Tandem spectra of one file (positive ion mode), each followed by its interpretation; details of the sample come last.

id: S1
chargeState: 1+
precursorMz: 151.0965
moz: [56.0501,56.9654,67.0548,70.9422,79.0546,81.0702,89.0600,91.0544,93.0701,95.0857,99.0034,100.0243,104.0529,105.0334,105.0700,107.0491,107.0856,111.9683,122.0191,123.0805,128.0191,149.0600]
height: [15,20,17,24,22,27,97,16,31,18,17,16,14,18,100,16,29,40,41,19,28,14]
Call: Best ion formula, uncertain: C6H15O4+. A better scan would help confirm this. Much of the strong signal is not assigned to this ion. It comes off at 136 s.

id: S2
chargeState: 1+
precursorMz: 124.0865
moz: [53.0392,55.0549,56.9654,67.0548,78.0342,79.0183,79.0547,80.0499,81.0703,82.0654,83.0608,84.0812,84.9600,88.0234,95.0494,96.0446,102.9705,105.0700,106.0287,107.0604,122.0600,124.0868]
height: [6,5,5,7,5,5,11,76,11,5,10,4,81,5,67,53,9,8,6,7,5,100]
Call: C6H10N3+; most likely C6H9N3 as [M+H]+. No structure assigned. It comes off at 140 s.

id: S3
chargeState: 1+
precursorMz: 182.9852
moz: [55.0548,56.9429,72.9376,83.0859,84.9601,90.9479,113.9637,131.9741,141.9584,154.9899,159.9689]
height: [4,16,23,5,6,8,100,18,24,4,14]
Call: Reads as inorganic or metal-containing ion. Estimated probability 0.80. It comes off at 142 s.

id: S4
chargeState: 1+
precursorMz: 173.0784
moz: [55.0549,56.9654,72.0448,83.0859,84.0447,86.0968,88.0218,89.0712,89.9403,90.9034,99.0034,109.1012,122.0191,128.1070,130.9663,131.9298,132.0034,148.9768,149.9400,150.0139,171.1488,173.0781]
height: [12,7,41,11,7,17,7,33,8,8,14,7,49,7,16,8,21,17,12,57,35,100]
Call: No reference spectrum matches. No confident formula. It comes off at 146 s.

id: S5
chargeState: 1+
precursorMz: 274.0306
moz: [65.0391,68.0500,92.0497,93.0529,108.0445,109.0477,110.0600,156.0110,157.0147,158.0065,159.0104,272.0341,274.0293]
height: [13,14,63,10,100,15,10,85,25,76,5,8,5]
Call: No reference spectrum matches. No confident formula. Fragments with one fitting formula: 108.0445 C6H6NO+, 92.0497 C6H6N+, 68.0500 C4H6N+, 65.0391 C5H5+. It comes off at 139 s.

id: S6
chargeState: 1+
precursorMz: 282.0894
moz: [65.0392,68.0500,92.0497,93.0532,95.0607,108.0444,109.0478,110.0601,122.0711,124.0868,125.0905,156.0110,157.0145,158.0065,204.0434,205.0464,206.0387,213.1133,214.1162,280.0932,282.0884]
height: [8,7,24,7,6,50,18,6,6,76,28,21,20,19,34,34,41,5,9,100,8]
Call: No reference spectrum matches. No confident formula. Mass differences fit C6H6 to 204.0434. Fragments with one fitting formula: 124.0868 C6H10N3+, 122.0711 C6H8N3+, 110.0601 C6H8NO+, 108.0444 C6H6NO+, 95.0607 C5H7N2+, 92.0497 C6H6N+, 68.0500 C4H6N+, 65.0392 C5H5+. It comes off at 139 s.

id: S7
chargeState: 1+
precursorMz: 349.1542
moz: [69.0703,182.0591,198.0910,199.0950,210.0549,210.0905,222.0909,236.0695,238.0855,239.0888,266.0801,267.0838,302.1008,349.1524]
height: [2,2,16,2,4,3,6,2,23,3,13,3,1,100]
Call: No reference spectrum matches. Formula candidates: C21H21N2O3+ 0.70. If right, neutral C21H20N2O3, [M+H]+. If C21H21N2O3+: assigned ions: 266.0801 C16H12NO3+, 238.0855 C15H12NO2+, 222.0909 C15H12NO+, 210.0905 C14H12NO+, 210.0549 C13H8NO2+, 198.0910 C13H12NO+, 182.0591 C12H8NO+, 69.0703 C5H9+. It comes off at 136 s.

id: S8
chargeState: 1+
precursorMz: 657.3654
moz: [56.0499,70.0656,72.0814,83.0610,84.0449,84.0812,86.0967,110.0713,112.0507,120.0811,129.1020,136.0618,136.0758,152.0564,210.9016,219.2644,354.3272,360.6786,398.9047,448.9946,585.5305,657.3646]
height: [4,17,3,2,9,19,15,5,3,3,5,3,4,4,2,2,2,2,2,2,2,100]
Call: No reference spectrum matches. No confident formula. Fragments with one fitting formula: 136.0758 C8H10NO+, 136.0618 C5H6N5+, 129.1020 C6H13N2O+, 120.0811 C8H10N+, 112.0507 C4H6N3O+, 110.0713 C5H8N3+, 86.0967 C5H12N+, 84.0812 C5H10N+, 84.0449 C4H6NO+, 83.0610 C4H7N2+, 72.0814 C4H10N+, 70.0656 C4H8N+, 56.0499 C3H6N+. Often a marker: 136.0758 (tyrosine immonium), 136.0618 (protonated adenine), 120.0811 (phenylalanine immonium); isomers are possible. It comes off at 141 s.

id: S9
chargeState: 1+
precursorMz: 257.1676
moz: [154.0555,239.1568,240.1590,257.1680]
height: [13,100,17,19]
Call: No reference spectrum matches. Formula candidates: C13H25N2OS+ 0.82. If right, neutral C13H24N2OS, [M+H]+. Mass differences fit H2O to 239.1568. It comes off at 141 s.

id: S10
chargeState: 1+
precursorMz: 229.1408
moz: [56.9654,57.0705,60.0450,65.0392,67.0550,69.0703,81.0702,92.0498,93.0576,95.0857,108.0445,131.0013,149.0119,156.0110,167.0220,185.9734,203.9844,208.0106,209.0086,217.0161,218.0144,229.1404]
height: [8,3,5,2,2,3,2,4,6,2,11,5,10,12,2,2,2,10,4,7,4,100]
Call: Best ion formula, uncertain: C10H22NaO4+. The call may need more than this one scan. It comes off at 143 s.

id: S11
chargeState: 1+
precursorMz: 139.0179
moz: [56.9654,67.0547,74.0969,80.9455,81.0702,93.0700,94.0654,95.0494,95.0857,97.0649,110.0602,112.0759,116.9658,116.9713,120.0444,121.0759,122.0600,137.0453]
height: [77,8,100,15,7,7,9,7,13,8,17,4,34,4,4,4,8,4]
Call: Reads as inorganic or metal-containing ion. A better scan would help confirm this. Estimated probability 0.78. It comes off at 136 s.

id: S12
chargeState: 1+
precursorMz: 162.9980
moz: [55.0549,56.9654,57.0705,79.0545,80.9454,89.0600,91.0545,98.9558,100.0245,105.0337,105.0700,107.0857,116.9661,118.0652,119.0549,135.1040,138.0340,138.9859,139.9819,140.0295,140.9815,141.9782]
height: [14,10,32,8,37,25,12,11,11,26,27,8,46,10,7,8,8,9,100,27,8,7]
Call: Reads as inorganic or metal-containing ion. A better scan would help confirm this. Estimated probability 0.78. It comes off at 146 s.

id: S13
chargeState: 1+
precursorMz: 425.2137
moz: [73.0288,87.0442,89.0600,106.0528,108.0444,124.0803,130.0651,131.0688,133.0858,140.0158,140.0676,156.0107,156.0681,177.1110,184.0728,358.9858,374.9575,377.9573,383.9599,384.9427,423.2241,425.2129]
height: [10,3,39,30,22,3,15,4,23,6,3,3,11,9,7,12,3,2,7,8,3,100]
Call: Ion formula C20H34NaO8+; adduct and structure open. Another ion of the same compound would help confirm this. It comes off at 145 s.

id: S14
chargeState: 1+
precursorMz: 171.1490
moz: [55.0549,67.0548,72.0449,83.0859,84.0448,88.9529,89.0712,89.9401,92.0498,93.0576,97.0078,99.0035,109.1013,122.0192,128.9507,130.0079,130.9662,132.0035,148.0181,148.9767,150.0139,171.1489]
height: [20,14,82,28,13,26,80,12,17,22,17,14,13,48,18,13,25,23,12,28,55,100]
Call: C9H19N2O+; most likely C9H18N2O as [M+H]+. No structure assigned. It comes off at 141 s.

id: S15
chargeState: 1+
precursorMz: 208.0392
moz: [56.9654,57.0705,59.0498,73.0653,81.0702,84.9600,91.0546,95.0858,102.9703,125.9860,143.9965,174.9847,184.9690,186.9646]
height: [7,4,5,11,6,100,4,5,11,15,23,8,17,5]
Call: Likely calcium adduct ion: CaC7H10N3O2+. Estimated probability 0.66. It comes off at 145 s.

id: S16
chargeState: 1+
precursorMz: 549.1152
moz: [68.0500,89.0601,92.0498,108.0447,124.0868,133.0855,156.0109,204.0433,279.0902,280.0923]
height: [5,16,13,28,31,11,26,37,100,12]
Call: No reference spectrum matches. No confident formula. Fragments with one fitting formula: 124.0868 C6H10N3+, 108.0447 C6H6NO+, 92.0498 C6H6N+, 89.0601 C4H9O2+, 68.0500 C4H6N+. Often a marker: 89.0601 (polyethylene glycol unit); isomers are possible. It comes off at 139 s.

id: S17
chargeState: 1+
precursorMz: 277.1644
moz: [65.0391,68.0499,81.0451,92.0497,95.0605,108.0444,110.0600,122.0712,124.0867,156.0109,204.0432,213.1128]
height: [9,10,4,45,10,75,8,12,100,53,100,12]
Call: Ion formula C13H25O6+; adduct and structure open. A better scan would help confirm this. Much of the strong signal is not assigned to this ion. It comes off at 137 s.

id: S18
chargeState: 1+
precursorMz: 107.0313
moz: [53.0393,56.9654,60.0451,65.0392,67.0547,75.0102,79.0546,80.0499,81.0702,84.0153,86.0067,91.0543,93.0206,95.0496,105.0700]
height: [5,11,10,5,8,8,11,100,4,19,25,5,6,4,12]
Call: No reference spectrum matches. No confident formula. It comes off at 143 s.

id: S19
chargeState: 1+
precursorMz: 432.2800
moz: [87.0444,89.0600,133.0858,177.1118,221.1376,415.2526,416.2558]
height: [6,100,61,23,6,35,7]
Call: [M+NH4]+ of C18H38O10, probably Nonaethylene glycol, OCCOCCOCCOCCOCCOCCOCCOCCOCCO. Estimated probability 0.88. It comes off at 135 s.
Structure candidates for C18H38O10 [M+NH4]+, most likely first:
Nonaethylene glycol, OCCOCCOCCOCCOCCOCCOCCOCCOCCO: 0.88
other: 0.12
Fragment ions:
87.0444: C4H7O2+
89.0600: C4H9O2+ (*CCOCCO)
133.0858: C6H13O3+ (*CCOCCOCCO)
177.1118: C8H17O4+ (*CCOCCOCCOCCO)
221.1376: C10H21O5+ (*CCOCCOCCOCCOCCO)
415.2526: C18H39O10+ loss of NH3

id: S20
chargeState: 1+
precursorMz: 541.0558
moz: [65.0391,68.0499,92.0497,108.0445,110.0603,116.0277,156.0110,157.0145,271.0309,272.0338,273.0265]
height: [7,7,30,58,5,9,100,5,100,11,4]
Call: Possibly a dimer of the ion at 271.0309. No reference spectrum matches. No confident formula. Fragments with one fitting formula: 110.0603 C6H8NO+, 108.0445 C6H6NO+, 92.0497 C6H6N+, 68.0499 C4H6N+, 65.0391 C5H5+. It comes off at 139 s.

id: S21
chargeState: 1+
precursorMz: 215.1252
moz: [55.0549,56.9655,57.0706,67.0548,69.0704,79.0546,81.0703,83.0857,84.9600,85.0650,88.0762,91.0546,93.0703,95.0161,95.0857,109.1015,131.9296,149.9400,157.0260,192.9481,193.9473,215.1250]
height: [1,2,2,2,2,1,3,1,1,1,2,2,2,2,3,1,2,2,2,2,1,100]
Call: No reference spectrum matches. No confident formula. Fragments with one fitting formula: 57.0706 C4H9+. It comes off at 135 s.

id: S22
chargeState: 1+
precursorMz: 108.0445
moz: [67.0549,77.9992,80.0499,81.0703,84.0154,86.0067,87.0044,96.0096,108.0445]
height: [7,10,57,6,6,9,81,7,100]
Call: Ion formula C6H6NO+; adduct and structure open. Possibly formed in the source. It comes off at 139 s.

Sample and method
Acquired on: Q Exactive Plus
Method: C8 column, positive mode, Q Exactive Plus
Run type: pooled QC
Study: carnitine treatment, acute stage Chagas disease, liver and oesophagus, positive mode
